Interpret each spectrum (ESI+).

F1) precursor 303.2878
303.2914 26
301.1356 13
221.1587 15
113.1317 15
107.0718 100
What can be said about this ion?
The ion is C18H39O3+. A better scan would help confirm this. Some main peaks are unassigned, so the spectrum may be mixed. Elutes at 440 s.

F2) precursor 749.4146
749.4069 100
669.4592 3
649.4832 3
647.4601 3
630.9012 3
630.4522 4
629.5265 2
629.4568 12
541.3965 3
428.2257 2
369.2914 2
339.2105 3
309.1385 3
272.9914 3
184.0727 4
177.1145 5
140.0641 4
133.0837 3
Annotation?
Mass differences fit SO3 to 669.4592. Elutes at 440 s.

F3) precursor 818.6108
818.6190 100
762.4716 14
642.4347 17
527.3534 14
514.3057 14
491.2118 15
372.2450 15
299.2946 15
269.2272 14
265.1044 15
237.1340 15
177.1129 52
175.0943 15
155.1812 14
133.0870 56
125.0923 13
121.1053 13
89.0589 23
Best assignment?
Small ions: 89.0589 C4H9O2+. Often a marker: 89.0589 (polyethylene glycol unit); isomers are possible. Elutes at 444 s.

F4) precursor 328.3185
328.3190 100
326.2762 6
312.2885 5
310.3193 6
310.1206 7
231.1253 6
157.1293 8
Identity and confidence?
Tentative composition C20H42NO2+. A better scan would help confirm this. Elutes at 442 s.

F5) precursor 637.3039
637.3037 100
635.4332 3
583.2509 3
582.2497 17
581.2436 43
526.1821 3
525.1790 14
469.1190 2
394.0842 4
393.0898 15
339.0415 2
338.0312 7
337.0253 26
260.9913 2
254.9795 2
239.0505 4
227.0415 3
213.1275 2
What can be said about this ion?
Tentative composition C33H51O8P2+. Elutes at 443 s.
Fragment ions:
- m/z 213.1275 C15H17O+
- m/z 260.9913 C5H11O8P2+
- m/z 469.1190 C21H27O8P2+
- m/z 525.1790 C25H35O8P2+
- m/z 581.2436 C29H43O8P2+ loss of C4H8
- m/z 637.3037 C33H51O8P2+ (precursor)
Chance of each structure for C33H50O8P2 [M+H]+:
- CC(C)(C)c1ccc(OP2(=O)OCC3(CO2)COP(=O)(Oc2ccc(C(C)(C)C)cc2C(C)(C)C)OC3)c(C(C)(C)C)c1, p=47%
- none of these, p=53%

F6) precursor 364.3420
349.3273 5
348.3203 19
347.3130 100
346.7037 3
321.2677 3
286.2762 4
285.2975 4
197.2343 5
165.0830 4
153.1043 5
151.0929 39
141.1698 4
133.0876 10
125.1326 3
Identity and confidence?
Ion C20H46NO4+, likely [M+NH4]+ of C20H42O4; structure open. A better scan would help confirm this. Elutes at 437 s.
Fragment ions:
- m/z 347.3130 C20H43O4+ loss of NH3
Chance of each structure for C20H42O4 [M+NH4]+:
- 2-[2-(2-tetradecoxyethoxy)ethoxy]ethanol, CCCCCCCCCCCCCCOCCOCCOCCO, p=36%
- CC(C)CCCCCCCCCCCOCCOCCOCCO (in silico), p=3%
- none of these, p=61%

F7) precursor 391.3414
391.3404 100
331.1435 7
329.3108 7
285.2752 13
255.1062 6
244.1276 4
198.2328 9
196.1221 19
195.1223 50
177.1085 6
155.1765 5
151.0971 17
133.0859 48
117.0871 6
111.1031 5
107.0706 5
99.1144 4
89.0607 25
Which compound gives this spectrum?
Ion C22H47O5+, likely [M+H]+ of C22H46O5; structure open. Likely class: Organooxygen compounds. A better scan would help confirm this. Elutes at 437 s.
Fragment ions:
- m/z 107.0706 C4H11O3+
- m/z 151.0971 C6H15O4+
- m/z 195.1223 C8H19O5+
- m/z 391.3404 C22H47O5+ (precursor)
Chance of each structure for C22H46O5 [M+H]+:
- 2-[2-[2-(2-tetradecoxyethoxy)ethoxy]ethoxy]ethanol, CCCCCCCCCCCCCCOCCOCCOCCOCCO, p=47%
- none of these, p=53%

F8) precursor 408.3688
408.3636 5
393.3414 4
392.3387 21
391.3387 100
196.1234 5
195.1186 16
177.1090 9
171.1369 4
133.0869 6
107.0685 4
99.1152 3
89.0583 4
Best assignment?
Tentative composition C22H50NO5+. A better scan would help confirm this. Elutes at 437 s.
Fragment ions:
- m/z 171.1369 C10H19O2+
- m/z 391.3387 C22H47O5+ loss of NH3
- m/z 392.3387 C21H46NO5+ loss of CH4
- m/z 408.3636 C22H50NO5+ (precursor)

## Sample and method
Source: Homo sapiens
Instrument: maXis
Study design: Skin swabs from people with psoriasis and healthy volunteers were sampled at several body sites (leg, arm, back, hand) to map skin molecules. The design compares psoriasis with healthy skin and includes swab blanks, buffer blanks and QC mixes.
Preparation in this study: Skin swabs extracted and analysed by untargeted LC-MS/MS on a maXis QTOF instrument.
Material: skin swab
Clinical group: healthy
Data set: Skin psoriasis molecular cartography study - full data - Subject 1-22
